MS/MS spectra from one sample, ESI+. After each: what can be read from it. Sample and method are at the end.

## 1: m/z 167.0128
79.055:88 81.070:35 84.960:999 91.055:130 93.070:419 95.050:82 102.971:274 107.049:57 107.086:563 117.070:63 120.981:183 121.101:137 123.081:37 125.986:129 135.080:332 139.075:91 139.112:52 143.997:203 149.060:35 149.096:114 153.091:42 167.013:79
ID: Reads as inorganic or metal-containing ion. A better scan would help confirm this. Estimated probability 0.78. Observed at 6.8 min.

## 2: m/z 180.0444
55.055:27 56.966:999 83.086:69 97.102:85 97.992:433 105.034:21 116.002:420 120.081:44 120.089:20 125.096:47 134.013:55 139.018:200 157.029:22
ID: Probably not a sample metabolite as such: calcium adduct ion, CaC6H10N3O+. Estimated probability 0.90. Observed at 6.8 min.

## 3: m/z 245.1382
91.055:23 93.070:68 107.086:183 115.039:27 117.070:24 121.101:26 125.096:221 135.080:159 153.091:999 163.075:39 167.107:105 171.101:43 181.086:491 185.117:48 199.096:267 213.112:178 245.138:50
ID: Tentatively dimethyl 4-oxodecanedioate, COC(=O)CCCCCC(=O)CCC(=O)OC or a related isomer (C12H20O5, [M+H]+). Estimated probability 0.52. Observed at 6.8 min.
Peaks: 245.138 = C12H21O5+ precursor; 213.112 = C11H17O4+; 199.096 = C10H15O4+; 185.117 = C10H17O3+; 181.086 = C10H13O3+; 171.101 = C9H15O3+; 167.107 = C10H15O2+; 153.091 = C9H13O2+; 135.080 = C9H11O+; 125.096 = C8H13O+; 107.086 = C8H11+; 93.070 = C7H9+
Chance of each structure for C12H20O5 [M+H]+: 38% dimethyl 4-oxodecanedioate, COC(=O)CCCCCC(=O)CCC(=O)OC; 4% dimethyl 5-oxodecanedioate, COC(=O)CCCCC(=O)CCCC(=O)OC; 3% dimethyl 2-(3-oxobutyl)hexanedioate, COC(=O)CCCC(CCC(C)=O)C(=O)OC; 55% other

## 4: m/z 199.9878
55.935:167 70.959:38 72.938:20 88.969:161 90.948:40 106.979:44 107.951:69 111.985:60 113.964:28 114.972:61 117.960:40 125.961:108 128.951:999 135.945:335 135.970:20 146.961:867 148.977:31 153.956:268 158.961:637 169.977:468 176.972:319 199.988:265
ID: Reads as inorganic or metal-containing ion. Estimated probability 0.80. Observed at 6.9 min.

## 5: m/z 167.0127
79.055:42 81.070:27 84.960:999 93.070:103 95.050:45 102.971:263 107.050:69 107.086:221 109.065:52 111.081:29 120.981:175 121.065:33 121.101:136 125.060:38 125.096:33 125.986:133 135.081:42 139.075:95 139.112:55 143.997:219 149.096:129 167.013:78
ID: Probably not a sample metabolite as such: calcium adduct ion, CaC5H7N2O2+. Estimated probability 0.54. Observed at 6.9 min.

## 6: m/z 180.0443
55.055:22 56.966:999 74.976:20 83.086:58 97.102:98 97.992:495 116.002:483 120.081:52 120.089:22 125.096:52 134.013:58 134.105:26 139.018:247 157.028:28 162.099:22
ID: Probably not a sample metabolite as such: calcium adduct ion, CaC6H10N3O+. Estimated probability 0.53. Observed at 6.9 min.

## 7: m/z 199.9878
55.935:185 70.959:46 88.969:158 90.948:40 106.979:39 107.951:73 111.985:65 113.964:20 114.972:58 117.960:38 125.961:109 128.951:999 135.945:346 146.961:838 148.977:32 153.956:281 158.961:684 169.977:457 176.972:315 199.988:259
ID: Reads as inorganic or metal-containing ion. Estimated probability 0.80. Observed at 7.0 min.

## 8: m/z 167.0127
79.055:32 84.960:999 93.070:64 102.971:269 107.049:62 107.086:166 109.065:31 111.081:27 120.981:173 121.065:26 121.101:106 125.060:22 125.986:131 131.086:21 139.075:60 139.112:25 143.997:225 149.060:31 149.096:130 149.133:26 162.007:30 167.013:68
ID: Reads as inorganic or metal-containing ion. Estimated probability 0.80. Observed at 7.0 min.

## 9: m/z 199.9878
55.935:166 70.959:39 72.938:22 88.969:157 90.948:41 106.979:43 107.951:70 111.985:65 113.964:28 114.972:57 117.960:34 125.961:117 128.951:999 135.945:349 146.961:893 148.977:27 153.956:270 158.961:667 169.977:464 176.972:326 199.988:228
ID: Reads as inorganic or metal-containing ion. Estimated probability 0.80. Observed at 7.1 min.

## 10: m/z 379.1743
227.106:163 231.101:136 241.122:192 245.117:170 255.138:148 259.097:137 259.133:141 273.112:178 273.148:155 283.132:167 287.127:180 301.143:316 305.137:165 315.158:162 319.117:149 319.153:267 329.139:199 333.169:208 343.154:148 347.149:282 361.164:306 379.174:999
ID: Likely formula C20H26O7 ([M+H]+, ion C20H27O7+). Estimated probability 0.94. Observed at 7.1 min.
Peaks: 379.174 = C20H27O7+ precursor; 347.149 = C19H23O6+; 343.154 = C20H23O5+; 333.169 = C19H25O5+; 329.139 = C19H21O5+; 273.148 = C17H21O3+; 273.112 = C16H17O4+; 259.133 = C16H19O3+; 259.097 = C15H15O4+; 255.138 = C17H19O2+; 245.117 = C15H17O3+; 241.122 = C16H17O2+; 231.101 = C14H15O3+; 227.106 = C15H15O2+

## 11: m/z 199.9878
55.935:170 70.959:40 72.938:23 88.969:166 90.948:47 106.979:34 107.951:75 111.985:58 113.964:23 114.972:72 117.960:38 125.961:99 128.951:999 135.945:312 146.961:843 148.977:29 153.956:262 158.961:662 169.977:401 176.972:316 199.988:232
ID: Reads as inorganic or metal-containing ion. Estimated probability 0.80. Observed at 7.2 min.

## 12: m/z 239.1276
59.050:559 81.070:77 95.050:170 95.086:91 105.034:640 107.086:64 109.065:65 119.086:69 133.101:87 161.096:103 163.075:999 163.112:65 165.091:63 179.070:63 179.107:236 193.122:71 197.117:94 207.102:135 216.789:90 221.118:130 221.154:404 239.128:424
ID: Likely formula C13H18O4 ([M+H]+, ion C13H19O4+). Estimated probability 0.88. Observed at 7.2 min.
Peaks: 239.128 = C13H19O4+ precursor; 221.118 = C13H17O3+; 207.102 = C12H15O3+; 197.117 = C11H17O3+; 193.122 = C12H17O2+; 179.107 = C11H15O2+; 179.070 = C10H11O3+; 165.091 = C10H13O2+; 163.112 = C11H15O+; 163.075 = C10H11O2+; 161.096 = C11H13O+; 133.101 = C10H13+; 119.086 = C9H11+; 109.065 = C7H9O+; 107.086 = C8H11+; 105.034 = C7H5O+; 95.086 = C7H11+; 95.050 = C6H7O+; 81.070 = C6H9+; 59.050 = C3H7O+

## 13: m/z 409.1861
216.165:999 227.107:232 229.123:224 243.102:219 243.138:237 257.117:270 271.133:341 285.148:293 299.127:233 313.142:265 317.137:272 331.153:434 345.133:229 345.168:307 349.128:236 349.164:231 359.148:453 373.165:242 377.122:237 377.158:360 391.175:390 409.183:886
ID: Mass differences fit C6H12O6 to 229.123. Formula: undetermined. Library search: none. Observed at 7.2 min.

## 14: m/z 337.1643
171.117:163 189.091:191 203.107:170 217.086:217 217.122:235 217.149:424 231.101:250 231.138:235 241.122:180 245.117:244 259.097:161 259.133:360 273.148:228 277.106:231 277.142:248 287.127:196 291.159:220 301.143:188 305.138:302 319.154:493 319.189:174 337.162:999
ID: Mass differences fit H2O to 319.154, CH2O2 to 291.159, CH2O2 + H2O to 273.148. Formula: undetermined. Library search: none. Observed at 7.2 min.

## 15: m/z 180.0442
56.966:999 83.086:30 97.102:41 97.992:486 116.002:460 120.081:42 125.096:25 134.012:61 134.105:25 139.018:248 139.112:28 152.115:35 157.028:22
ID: Probably not a sample metabolite as such: calcium adduct ion, CaC6H10N3O+. Estimated probability 0.90. Observed at 7.3 min.

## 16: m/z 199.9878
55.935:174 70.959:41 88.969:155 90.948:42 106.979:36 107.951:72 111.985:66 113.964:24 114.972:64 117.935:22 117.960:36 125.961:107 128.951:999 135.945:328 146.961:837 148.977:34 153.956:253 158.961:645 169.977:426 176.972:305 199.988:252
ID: Reads as inorganic or metal-containing ion. Estimated probability 0.80. Observed at 7.4 min.

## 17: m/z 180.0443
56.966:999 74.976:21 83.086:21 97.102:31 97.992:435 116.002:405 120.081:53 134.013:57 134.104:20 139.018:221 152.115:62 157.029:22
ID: Probably not a sample metabolite as such: calcium adduct ion, CaC6H10N3O+. Estimated probability 0.90. Observed at 7.4 min.

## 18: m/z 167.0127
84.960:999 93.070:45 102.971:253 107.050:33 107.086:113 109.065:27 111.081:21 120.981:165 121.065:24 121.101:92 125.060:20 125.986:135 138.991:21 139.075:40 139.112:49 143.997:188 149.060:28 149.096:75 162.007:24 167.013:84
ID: Reads as inorganic or metal-containing ion. Estimated probability 0.80. Observed at 7.4 min.

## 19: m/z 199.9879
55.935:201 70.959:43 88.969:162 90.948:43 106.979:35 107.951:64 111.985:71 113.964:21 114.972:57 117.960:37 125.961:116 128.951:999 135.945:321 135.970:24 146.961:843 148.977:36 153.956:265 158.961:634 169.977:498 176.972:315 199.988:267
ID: Reads as inorganic or metal-containing ion. Estimated probability 0.80. Observed at 7.5 min.

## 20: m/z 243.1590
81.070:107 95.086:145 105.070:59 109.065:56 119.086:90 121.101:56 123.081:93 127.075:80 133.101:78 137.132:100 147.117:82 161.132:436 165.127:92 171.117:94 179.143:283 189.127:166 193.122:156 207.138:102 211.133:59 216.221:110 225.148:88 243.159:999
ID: Likely formula C13H22O4 ([M+H]+, ion C13H23O4+). Estimated probability 0.94. Observed at 7.5 min.
Peaks: 243.159 = C13H23O4+ precursor; 225.148 = C13H21O3+; 211.133 = C12H19O3+; 207.138 = C13H19O2+; 193.122 = C12H17O2+; 189.127 = C13H17O+; 179.143 = C12H19O+; 171.117 = C13H15+; 165.127 = C11H17O+; 161.132 = C12H17+; 147.117 = C11H15+; 137.132 = C10H17+; 133.101 = C10H13+; 127.075 = C7H11O2+; 123.081 = C8H11O+; 121.101 = C9H13+; 119.086 = C9H11+; 109.065 = C7H9O+; 105.070 = C8H9+; 95.086 = C7H11+; 81.070 = C6H9+

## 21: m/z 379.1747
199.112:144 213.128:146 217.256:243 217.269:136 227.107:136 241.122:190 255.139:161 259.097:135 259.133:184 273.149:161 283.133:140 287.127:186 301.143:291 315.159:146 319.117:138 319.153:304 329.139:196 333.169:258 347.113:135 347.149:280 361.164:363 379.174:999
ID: Likely formula C20H26O7 ([M+H]+, ion C20H27O7+). Estimated probability 0.92. Observed at 7.6 min.
Peaks: 379.174 = C20H27O7+ precursor; 347.149 = C19H23O6+; 329.139 = C19H21O5+; 319.117 = C17H19O6+; 315.159 = C19H23O4+; 301.143 = C18H21O4+; 283.133 = C18H19O3+; 273.149 = C17H21O3+; 259.133 = C16H19O3+; 259.097 = C15H15O4+; 255.139 = C17H19O2+; 241.122 = C16H17O2+; 227.107 = C15H15O2+; 213.128 = C15H17O+; 199.112 = C14H15O+

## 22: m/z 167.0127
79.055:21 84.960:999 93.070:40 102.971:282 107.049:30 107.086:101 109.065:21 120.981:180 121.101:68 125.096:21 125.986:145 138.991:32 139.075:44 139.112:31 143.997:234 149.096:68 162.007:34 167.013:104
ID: Reads as inorganic or metal-containing ion. Estimated probability 0.80. Observed at 7.6 min.

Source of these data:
Study organism: Synechococcus and Environmental
Acquired on: Q-Exactive HF
Preparation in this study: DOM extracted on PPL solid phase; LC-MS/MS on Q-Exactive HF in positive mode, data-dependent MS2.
Method: Q-Exactive HF, positive mode, MS2
Data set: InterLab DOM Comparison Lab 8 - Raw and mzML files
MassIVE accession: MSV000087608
